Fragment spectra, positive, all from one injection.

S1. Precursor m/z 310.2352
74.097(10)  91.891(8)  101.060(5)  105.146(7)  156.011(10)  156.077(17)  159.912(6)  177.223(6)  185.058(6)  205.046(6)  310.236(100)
Best ion formula, uncertain: C16H33NNaO3+. A better scan would help confirm this. Elutes at 4.2 min.

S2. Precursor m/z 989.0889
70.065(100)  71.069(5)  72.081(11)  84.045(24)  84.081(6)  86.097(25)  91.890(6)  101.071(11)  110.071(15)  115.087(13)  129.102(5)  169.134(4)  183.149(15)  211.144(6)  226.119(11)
By mass alone: 129.102 C6H13N2O+, 115.087 C5H11N2O+, 110.071 C5H8N3+, 101.071 C4H9N2O+, 86.097 C5H12N+, 84.081 C5H10N+, 84.045 C4H6NO+, 72.081 C4H10N+, 70.065 C4H8N+. Often a marker: 110.071 (histidine immonium), 86.097 (leucine or isoleucine immonium), 84.045 (glutamate or glutamine fragment); isomers are possible. No confident formula. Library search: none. Elutes at 4.4 min.

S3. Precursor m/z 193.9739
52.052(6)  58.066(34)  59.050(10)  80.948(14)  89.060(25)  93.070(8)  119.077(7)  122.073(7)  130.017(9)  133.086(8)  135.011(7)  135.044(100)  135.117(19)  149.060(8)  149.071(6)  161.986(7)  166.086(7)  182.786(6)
No confident formula. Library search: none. Elutes at 4.9 min.

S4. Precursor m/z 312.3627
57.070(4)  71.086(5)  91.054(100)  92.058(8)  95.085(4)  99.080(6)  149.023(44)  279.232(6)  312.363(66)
Best ion formula, uncertain: C21H46N+. The call may need more than this one scan. Elutes at 5.5 min.

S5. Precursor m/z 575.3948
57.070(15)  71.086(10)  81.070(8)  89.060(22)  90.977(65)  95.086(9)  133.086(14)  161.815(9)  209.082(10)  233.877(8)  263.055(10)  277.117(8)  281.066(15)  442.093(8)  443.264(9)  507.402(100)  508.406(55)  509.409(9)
By mass alone: 133.086 C6H13O3+, 95.086 C7H11+, 89.060 C4H9O2+, 81.070 C6H9+, 71.086 C5H11+, 57.070 C4H9+. Often a marker: 89.060 (polyethylene glycol unit); isomers are possible. No confident formula. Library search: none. Elutes at 6.2 min.

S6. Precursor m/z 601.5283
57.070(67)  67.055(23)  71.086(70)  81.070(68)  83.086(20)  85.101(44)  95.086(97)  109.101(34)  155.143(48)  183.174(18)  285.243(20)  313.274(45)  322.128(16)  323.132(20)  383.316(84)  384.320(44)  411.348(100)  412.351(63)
By mass alone: 155.143 C10H19O+, 109.101 C8H13+, 95.086 C7H11+, 85.101 C6H13+, 83.086 C6H11+, 81.070 C6H9+, 71.086 C5H11+, 67.055 C5H7+, 57.070 C4H9+. No confident formula. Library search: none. Elutes at 6.9 min.

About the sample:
Sample origin: Homo sapiens
MS platform: Q Exactive
Study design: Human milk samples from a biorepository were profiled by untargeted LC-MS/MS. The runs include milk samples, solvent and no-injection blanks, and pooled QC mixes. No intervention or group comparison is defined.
This injection: material: human milk
Keywords: Human milk, Breastmilk
